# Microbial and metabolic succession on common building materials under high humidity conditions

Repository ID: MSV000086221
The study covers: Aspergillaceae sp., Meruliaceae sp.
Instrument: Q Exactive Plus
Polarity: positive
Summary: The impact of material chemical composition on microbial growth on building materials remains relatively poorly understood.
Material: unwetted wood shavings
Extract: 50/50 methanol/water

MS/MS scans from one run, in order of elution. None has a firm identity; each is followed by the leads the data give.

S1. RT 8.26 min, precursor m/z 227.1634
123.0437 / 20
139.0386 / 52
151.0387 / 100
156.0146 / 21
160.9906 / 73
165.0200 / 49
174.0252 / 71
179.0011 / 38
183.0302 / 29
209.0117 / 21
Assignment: Likely formula C13H22O3 ([M+H]+, ion C13H23O3+). Much of the strong signal is not assigned to this ion.

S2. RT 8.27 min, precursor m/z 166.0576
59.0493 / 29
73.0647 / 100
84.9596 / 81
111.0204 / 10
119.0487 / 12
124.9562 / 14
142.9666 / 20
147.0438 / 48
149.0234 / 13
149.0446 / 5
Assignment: The ion is C9H9O3+. The selected precursor is its M+1 isotope peak.

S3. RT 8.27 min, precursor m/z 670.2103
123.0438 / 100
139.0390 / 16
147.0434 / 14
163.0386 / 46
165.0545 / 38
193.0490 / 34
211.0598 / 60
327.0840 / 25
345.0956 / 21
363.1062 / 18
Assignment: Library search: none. Formula candidates: C28H36N3O16+ (score 0.11, explains 98%). By mass alone: 139.0390 C7H7O3+, 123.0438 C7H7O2+.

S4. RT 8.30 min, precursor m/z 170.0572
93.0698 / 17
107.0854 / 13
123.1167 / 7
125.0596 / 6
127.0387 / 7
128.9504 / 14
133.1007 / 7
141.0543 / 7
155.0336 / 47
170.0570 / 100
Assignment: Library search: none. No formula scored well. By mass alone: 141.0543 C7H9O3+, 127.0387 C6H7O3+, 125.0596 C7H9O2+, 93.0698 C7H9+.

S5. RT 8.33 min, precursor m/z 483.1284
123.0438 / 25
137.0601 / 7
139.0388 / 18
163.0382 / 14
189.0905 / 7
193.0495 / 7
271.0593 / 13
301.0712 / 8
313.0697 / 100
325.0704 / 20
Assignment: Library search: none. Formula candidates: C25H23O10+ (score 0.89, explains 90%). Assuming C25H23O10+: fragment formulas: 325.0704 C18H13O6+, 313.0697 C17H13O6+, 301.0712 C16H13O6+, 271.0593 C15H11O5+, 193.0495 C10H9O4+, 189.0905 C12H13O2+, 163.0382 C9H7O3+, 139.0388 C7H7O3+, 137.0601 C8H9O2+, 123.0438 C7H7O2+.

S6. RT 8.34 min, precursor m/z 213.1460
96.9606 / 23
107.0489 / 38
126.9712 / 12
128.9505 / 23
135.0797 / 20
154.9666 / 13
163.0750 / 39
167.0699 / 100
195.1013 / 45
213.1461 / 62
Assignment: The ion is C10H22NaO3+. Another ion of the same compound would help confirm this. Much of the strong signal is not assigned to this ion.

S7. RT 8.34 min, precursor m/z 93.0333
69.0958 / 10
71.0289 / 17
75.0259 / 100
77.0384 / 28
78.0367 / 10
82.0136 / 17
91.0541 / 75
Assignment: Tentative composition C6H5O+. Another ion of the same compound would help confirm this.

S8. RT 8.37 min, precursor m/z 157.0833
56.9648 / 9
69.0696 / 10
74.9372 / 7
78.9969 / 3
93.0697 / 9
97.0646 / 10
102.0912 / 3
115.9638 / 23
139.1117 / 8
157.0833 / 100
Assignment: The ion is C6H14NaO3+. Another ion of the same compound would help confirm this.

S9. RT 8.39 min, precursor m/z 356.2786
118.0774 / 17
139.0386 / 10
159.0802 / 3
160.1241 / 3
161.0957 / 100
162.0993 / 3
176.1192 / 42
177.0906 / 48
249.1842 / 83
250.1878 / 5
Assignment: [M+NH4]+ of C20H34O4; best candidate, uncertain: 1,4-bis(2-tert-butylperoxypropan-2-yl)benzene, CC(C)(C)OOC(C)(C)c1ccc(C(C)(C)OOC(C)(C)C)cc1. Estimated probability 0.57.
Peak assignments: 177.0906 = C11H13O2+; 176.1192 = C12H16O+•; 161.0957 = C11H13O+; 139.0386 = C7H7O3+; 118.0774 = C9H10+•
Structure candidates for C20H34O4 [M+NH4]+, most likely first: 57% 1,4-bis(2-tert-butylperoxypropan-2-yl)benzene, CC(C)(C)OOC(C)(C)c1ccc(C(C)(C)OOC(C)(C)C)cc1; 43% other

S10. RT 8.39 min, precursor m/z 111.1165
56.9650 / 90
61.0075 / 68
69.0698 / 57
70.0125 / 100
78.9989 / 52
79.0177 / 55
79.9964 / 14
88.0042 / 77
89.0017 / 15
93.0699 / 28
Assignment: Tentative composition C8H15+. Possibly formed in the source. Much of the strong signal is not assigned to this ion.

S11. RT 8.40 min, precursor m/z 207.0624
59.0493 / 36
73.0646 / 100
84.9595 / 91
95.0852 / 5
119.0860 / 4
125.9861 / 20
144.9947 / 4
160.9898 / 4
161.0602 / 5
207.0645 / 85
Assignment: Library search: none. No formula scored well. By mass alone: 95.0852 C7H11+, 73.0646 C4H9O+, 59.0493 C3H7O+.

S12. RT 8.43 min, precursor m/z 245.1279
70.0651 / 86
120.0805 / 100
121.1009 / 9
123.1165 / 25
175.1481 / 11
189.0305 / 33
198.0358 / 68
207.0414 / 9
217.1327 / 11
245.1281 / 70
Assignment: Likely formula C14H16N2O2 ([M+H]+, ion C14H17N2O2+). Estimated probability 0.88.
Peak assignments: 245.1281 = precursor; 217.1327 = C13H17N2O+; 121.1009 = C9H13+; 120.0805 = C8H10N+; 70.0651 = C4H8N+
Structure candidates for C14H16N2O2 [M+H]+, most likely first: 43% cyclo(L-Phe-D-Pro), O=C1NC(Cc2ccccc2)C(=O)N2CCCC12; 57% other

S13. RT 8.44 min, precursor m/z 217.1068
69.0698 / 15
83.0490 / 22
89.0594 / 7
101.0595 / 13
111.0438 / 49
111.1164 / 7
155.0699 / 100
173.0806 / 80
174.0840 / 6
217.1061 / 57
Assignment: [M+H]+ of C10H16O5; best candidate, uncertain: Lactone G (AA-DEG), O=C1CCCCC(=O)OCCOCCO1. Estimated probability 0.61.
Peak assignments: 217.1061 = precursor; 173.0806 = C8H13O4+; 155.0699 = C8H11O3+; 111.1164 = C8H15+; 111.0438 = C6H7O2+; 101.0595 = C5H9O2+; 89.0594 = C4H9O2+; 83.0490 = C5H7O+; 69.0698 = C5H9+
Structure candidates for C10H16O5 [M+H]+, most likely first: 61% Lactone G (AA-DEG), O=C1CCCCC(=O)OCCOCCO1; 39% other

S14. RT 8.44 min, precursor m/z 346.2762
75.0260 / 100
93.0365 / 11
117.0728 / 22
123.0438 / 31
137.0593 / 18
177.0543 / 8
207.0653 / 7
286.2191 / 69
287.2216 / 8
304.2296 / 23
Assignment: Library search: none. Formula candidates: C19H40NO2S+ (score 0.13, explains 68%). Mass differences fit C3H6 to 304.2296. By mass alone: 123.0438 C7H7O2+.

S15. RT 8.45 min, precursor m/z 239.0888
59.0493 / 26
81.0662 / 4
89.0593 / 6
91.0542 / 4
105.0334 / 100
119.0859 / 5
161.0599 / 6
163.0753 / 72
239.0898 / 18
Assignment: [M+Na]+ of C10H16O5; best candidate, uncertain: Lactone G (AA-DEG), O=C1CCCCC(=O)OCCOCCO1. Another ion of the same compound would help confirm this. Estimated probability 0.58.
Peak assignments: 239.0898 = precursor; 163.0753 = C10H11O2+; 161.0599 = C10H9O2+; 119.0859 = C9H11+; 105.0334 = C7H5O+; 91.0542 = C7H7+; 89.0593 = C4H9O2+; 59.0493 = C3H7O+

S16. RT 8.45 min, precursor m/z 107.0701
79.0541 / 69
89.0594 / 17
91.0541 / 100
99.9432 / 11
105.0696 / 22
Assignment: The ion is C4H11O3+. Much of the strong signal is not assigned to this ion.

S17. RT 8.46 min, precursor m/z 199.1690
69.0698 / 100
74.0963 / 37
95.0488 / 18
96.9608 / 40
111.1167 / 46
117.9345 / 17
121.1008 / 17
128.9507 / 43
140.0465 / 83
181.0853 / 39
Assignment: Likely formula C12H22O2 ([M+H]+, ion C12H23O2+). Much of the strong signal is not assigned to this ion.

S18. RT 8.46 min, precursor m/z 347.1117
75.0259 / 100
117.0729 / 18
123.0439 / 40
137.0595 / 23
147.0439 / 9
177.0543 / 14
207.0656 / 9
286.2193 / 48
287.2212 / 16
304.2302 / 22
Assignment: Likely formula C18H18O7 ([M+H]+, ion C18H19O7+). Much of the strong signal is not assigned to this ion.

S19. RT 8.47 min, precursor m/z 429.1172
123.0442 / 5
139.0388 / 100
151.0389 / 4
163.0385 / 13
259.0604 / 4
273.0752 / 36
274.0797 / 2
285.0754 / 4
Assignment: Likely formula C22H20O9 ([M+H]+, ion C22H21O9+). Estimated probability 0.84.
Peak assignments: 285.0754 = C16H13O5+; 273.0752 = C15H13O5+; 163.0385 = C9H7O3+; 139.0388 = C7H7O3+; 123.0442 = C7H7O2+
Structure candidates for C22H20O9 [M+H]+, most likely first: 15% Catechin 3-O-(1-hydroxy-6-oxo-2-cyclohexene-1-carboxylate), O=C1CCC=CC1(O)C(=O)OC1Cc2c(O)cc(O)cc2OC1c1ccc(O)c(O)c1; 85% other

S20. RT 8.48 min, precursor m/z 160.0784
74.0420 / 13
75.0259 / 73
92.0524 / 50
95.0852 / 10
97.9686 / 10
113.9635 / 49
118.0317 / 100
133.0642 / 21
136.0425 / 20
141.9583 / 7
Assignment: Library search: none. Formula candidates: C7H14NOS+ (score 0.34, explains 47%). Mass differences fit C3H6 to 118.0317. By mass alone: 95.0852 C7H11+.

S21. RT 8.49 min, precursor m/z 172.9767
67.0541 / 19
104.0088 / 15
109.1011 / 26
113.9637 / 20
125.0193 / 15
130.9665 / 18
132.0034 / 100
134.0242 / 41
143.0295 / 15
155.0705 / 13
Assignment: Likely inorganic or metal-containing ion. Estimated probability 0.80.

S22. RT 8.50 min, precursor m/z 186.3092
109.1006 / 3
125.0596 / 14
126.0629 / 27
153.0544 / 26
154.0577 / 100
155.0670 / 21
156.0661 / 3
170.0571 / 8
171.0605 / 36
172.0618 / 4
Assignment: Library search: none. No formula scored well.

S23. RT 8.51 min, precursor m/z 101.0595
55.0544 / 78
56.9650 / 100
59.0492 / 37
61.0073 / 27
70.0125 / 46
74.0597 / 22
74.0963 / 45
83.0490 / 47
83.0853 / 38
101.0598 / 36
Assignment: Likely formula C5H8O2 ([M+H]+, ion C5H9O2+).

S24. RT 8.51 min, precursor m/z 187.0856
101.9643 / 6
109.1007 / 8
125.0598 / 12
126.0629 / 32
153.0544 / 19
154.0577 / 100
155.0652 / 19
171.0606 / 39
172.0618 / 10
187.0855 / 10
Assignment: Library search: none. No formula scored well. By mass alone: 125.0598 C7H9O2+, 109.1007 C8H13+.

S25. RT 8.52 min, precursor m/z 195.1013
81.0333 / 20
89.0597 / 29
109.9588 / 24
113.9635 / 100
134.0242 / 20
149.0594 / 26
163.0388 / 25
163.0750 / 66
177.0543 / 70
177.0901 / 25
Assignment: Likely formula C11H14O3 ([M+H]+, ion C11H15O3+).

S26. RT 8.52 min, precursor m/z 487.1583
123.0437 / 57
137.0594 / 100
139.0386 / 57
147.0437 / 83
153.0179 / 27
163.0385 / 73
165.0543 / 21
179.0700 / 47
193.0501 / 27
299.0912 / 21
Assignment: Likely formula C25H26O10 ([M+H]+, ion C25H27O10+). Estimated probability 0.86.
Peak assignments: 299.0912 = C17H15O5+; 193.0501 = C10H9O4+; 179.0700 = C10H11O3+; 165.0543 = C9H9O3+; 163.0385 = C9H7O3+; 153.0179 = C7H5O4+; 147.0437 = C9H7O2+; 139.0386 = C7H7O3+; 137.0594 = C8H9O2+; 123.0437 = C7H7O2+

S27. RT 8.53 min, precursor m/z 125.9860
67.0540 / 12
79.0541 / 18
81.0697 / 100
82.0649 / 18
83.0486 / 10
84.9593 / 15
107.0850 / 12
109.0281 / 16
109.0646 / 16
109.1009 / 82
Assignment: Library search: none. No formula scored well.

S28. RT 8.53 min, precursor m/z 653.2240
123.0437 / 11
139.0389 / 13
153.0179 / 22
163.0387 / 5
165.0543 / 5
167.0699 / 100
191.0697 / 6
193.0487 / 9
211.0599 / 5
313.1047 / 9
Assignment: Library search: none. No formula scored well. By mass alone: 139.0389 C7H7O3+, 123.0437 C7H7O2+.

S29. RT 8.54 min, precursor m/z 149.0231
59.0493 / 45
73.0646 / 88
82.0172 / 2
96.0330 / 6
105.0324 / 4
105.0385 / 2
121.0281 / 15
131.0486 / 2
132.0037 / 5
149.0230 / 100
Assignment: The ion is C8H5O3+. Possibly formed in the source. Much of the strong signal is not assigned to this ion.

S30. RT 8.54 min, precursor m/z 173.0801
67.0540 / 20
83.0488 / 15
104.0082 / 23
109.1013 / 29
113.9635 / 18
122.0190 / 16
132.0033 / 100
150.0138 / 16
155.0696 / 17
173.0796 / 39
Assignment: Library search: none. No formula scored well. Mass differences fit H2O to 155.0696. By mass alone: 83.0488 C5H7O+, 67.0540 C5H7+.
